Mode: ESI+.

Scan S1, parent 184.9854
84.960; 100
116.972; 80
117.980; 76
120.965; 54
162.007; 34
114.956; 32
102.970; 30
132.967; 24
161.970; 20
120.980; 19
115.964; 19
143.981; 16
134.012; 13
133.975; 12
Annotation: Likely inorganic or metal-containing ion. Estimated probability 0.80. Elutes at 687 s.

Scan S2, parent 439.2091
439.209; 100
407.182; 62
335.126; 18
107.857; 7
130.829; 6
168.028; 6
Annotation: Tentative composition C24H32NaO6+. Estimated probability 0.90. Elutes at 686 s.
Annotated peaks: 335.126: C19H20NaO4+; 407.182: C23H28NaO5+ loss of CH4O; 439.209: precursor

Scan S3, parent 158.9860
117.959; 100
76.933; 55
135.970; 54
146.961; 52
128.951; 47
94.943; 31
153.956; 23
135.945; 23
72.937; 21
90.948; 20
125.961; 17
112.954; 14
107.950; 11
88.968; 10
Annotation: Likely inorganic or metal-containing ion. Estimated probability 0.80. Elutes at 683 s.

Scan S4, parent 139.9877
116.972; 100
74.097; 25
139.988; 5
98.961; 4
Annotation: Likely inorganic or metal-containing ion. Estimated probability 0.80. Elutes at 684 s.

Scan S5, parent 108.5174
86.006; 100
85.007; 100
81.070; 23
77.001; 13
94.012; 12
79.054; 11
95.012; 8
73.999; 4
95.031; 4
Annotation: Formula: undetermined. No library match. Elutes at 689 s.

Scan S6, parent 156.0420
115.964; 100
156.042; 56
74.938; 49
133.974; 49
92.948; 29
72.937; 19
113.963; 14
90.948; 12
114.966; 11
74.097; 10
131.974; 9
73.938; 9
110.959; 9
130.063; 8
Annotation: Likely inorganic or metal-containing ion. Estimated probability 0.80. Elutes at 676 s.

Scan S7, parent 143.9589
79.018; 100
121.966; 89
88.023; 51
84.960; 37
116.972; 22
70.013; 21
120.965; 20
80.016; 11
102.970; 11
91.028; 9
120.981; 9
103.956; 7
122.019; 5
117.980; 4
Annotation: Likely inorganic or metal-containing ion. Estimated probability 0.80. Elutes at 687 s.

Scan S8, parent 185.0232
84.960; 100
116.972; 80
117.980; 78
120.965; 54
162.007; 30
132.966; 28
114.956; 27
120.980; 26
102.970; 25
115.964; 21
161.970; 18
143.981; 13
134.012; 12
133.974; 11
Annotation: Likely inorganic or metal-containing ion. Estimated probability 0.80. Elutes at 680 s.

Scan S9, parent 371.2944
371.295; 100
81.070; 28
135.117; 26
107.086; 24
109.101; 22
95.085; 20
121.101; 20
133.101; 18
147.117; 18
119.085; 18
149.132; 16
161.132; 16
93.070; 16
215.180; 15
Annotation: Likely Methyl Deoxycholate, COC(=O)CCC(C)C1CCC2C3CCC4CC(O)CCC4(C)C3CC(O)C12C or a close isomer (C25H42O4, [M+H-2H2O]+). Likely class: Steroids and steroid derivatives. Estimated probability 0.73. Elutes at 688 s.
Annotated peaks: 81.070: C6H9+; 93.070: C7H9+; 95.085: C7H11+; 107.086: C8H11+; 109.101: C8H13+; 119.085: C9H11+; 121.101: C9H13+; 133.101: C10H13+; 135.117: C10H15+; 147.117: C11H15+; 149.132: C11H17+; 161.132: C12H17+; 215.180: C16H23+; 371.295: precursor
Structure candidates, most likely first: Methyl Deoxycholate, COC(=O)CCC(C)C1CCC2C3CCC4CC(O)CCC4(C)C3CC(O)C12C as [M+H-2H2O]+ 0.18; CC(CC(C)C1CCC2C3C(O)CC4CC(O)CCC4(C)C3CCC12C)C(=O)O as [M+H-2H2O]+ 0.07; COC(=O)CCC(C)C1CCC2C3CCC4CC(O)CCC4(C)C3C(O)CC12C as [M+H-2H2O]+ 0.07; CC(CCC(=O)O)C1CCC2C3C(O)C(C)C4CC(O)CCC4(C)C3CCC12C as [M+H-2H2O]+ 0.04; COC(=O)CCC(C)C1CCC2C3CCC4C=CCCC4(C)C3CC(O)C12C as [M+H-H2O]+ 0.04; other 0.60

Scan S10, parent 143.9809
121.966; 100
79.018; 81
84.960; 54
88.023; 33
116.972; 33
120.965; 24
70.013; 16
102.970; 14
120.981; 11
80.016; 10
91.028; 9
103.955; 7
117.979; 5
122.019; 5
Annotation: Likely inorganic or metal-containing ion. Estimated probability 0.80. Elutes at 678 s.

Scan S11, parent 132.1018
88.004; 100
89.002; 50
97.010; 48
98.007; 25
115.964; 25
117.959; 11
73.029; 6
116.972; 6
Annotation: Ion formula C6H14NO2+; adduct and structure open. Some main peaks are unassigned, so the spectrum may be mixed. Elutes at 673 s.

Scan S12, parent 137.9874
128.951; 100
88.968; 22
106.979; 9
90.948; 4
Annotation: Likely inorganic or metal-containing ion. Estimated probability 0.80. Elutes at 674 s.

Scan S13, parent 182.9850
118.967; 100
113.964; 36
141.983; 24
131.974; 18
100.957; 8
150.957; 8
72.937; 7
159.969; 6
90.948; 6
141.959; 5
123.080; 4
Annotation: Likely inorganic or metal-containing ion. Estimated probability 0.80. Elutes at 688 s.

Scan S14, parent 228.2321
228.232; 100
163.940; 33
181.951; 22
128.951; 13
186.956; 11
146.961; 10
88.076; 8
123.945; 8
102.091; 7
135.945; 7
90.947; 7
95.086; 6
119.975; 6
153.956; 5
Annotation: Likely inorganic or metal-containing ion. Estimated probability 0.80. Elutes at 680 s.

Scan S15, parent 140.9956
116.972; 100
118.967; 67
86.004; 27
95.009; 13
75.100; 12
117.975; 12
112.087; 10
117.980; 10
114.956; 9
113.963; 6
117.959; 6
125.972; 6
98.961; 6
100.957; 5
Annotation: Likely inorganic or metal-containing ion. Estimated probability 0.80. Elutes at 685 s.

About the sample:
Mass spectrometer: Q Exactive
Preparation in this study: Natural products mixture analysed on a Q Exactive with a 10 cm C18 column.
Study design: A mixture of natural products from the NIH collection was analysed by LC-MS on a Q Exactive.
Material: NIH natural products mixture
Method: Q Exactive, C18 column 10 cm
Study: NIH NP mixture UV
Keywords: NIH Natural products
Repository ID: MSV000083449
